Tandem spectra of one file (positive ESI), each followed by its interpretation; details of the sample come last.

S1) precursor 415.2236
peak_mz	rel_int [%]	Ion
168.102	100	C9H14NO2+
290.139	50	C16H20NO4+ loss of C7H11NO
293.187	32	C16H25N2O3+ loss of C7H6O2
397.311	22
123.044	22	C7H7O2+
108.081	19	C7H10N+
150.091	17	C9H12NO+
415.219	16	C23H31N2O5+ precursor
260.129	15	C15H18NO3+ loss of C8H13NO2
230.118	13	C14H16NO2+ loss of C9H15NO3
379.301	13
126.092	12	C7H12NO+
107.050	12	C7H7O+
109.101	12	C8H13+
ID: Best ion formula, uncertain: C23H31N2O5+. (p = 0.50). tR 4.1 min.

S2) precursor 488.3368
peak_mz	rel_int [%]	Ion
488.338	100	C29H46NO5+ precursor
447.276	27
180.102	13	C10H14NO2+
121.101	7	C9H13+
81.071	6	C6H9+
109.102	6	C8H13+
471.309	6
429.232	6
107.086	5	C8H11+
93.070	5	C7H9+
133.102	5	C10H13+
145.100	5
147.117	5	C11H15+
470.300	4
ID: Best ion formula, uncertain: C29H46NO5+. (p = 0.80). tR 4.3 min.

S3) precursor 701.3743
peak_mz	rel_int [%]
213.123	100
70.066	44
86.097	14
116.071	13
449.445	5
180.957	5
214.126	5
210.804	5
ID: By mass alone: 116.071 C5H10NO2+, 86.097 C5H12N+. tR 4.4 min.

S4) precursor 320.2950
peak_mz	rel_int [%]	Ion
320.294	100	C21H38NO+ precursor
91.055	41	C7H7+
228.233	21	C14H30NO+ loss of C7H8
95.086	14	C7H11+
58.066	12	C3H8N+
194.118	9
81.071	9	C6H9+
257.190	9
159.117	9	C12H15+ loss of C9H23NO
119.086	8	C9H11+
109.101	8	C8H13+
121.101	8	C9H13+ loss of C12H25NO
147.116	8	C11H15+ loss of C10H23NO
133.101	7	C10H13+ loss of C11H25NO
ID: Best ion formula, uncertain: C21H38NO+. (p = 0.80). tR 4.5 min.
Structure candidates for C21H37NO [M+H]+, most likely first: Funtumidine, CC(O)C1CCC2C3CCC4CC(N)CCC4(C)C3CCC12C: 0.15; CN(C)C1CCC2C3CCC4CC(O)CCC4(C)C3CCC21C: 0.08; CC(N)C1CCC2C3CCC4CC(O)CCC4(C)C3CCC12C: 0.06; not listed: 0.71

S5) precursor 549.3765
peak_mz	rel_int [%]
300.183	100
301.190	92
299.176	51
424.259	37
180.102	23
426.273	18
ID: Best ion formula, uncertain: C30H54NaO7+. Another ion of the same compound would help confirm this. tR 4.3 min.

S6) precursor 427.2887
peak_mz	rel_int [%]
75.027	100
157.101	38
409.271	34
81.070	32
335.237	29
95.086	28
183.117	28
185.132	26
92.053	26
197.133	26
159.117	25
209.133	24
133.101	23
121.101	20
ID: By mass alone: 159.117 C12H15+, 133.101 C10H13+, 121.101 C9H13+, 95.086 C7H11+, 81.070 C6H9+. tR 4.2 min.

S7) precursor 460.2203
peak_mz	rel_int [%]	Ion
460.221	100	C25H31N3NaO4+ precursor
202.084	78	C10H13NNaO2+
315.167	33
148.074	22	C7H11NNaO+
146.060	14	C9H8NO+
168.042	14	C9H7NNaO+
327.168	10	C17H24N2NaO3+ loss of C8H7NO
95.086	8	C7H11+
123.117	8	C9H15+
133.102	8	C10H13+
109.101	7	C8H13+
441.299	6
173.133	6	C13H17+
81.071	5	C6H9+
ID: Best ion formula, uncertain: C25H31N3NaO4+. (p = 0.66). tR 4.3 min.

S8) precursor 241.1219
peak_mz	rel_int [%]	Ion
241.123	100	C16H17O2+ precursor
196.112	52
171.117	51	C13H15+ loss of C3H2O2
56.966	50
187.106	47
159.117	41	C12H15+ loss of C4H2O2
185.133	41	C14H17+ loss of C2O2
145.101	40	C11H13+ loss of C5H4O2
199.149	37
213.128	34	C15H17O+ loss of CO
205.117	32
131.086	32	C10H11+ loss of C6H6O2
157.101	28	C12H13+ loss of C4H4O2
69.071	26	C5H9+ loss of C11H8O2
ID: Best ion formula, uncertain: C16H17O2+. A better scan would help confirm this. (p = 0.89). tR 4.2 min.

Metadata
Organism or sample type: Rattus norvegicus
Mass spectrometer: Q Exactive
Latitude and longitude as deposited: 42.06 N, 87.67 W
Method: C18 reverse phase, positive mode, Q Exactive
Treatment: prebiotic diet (GOS and polydextrose)
Time: time point 2
Material: feces
Strain: Sprague Dawley
Extract: methanol-water methanol-water (1:1)
Study: ONR Primary - Stool and Plasma
Keywords: ONR, GNPS, Metabolomics, Rat, Feces, Blood
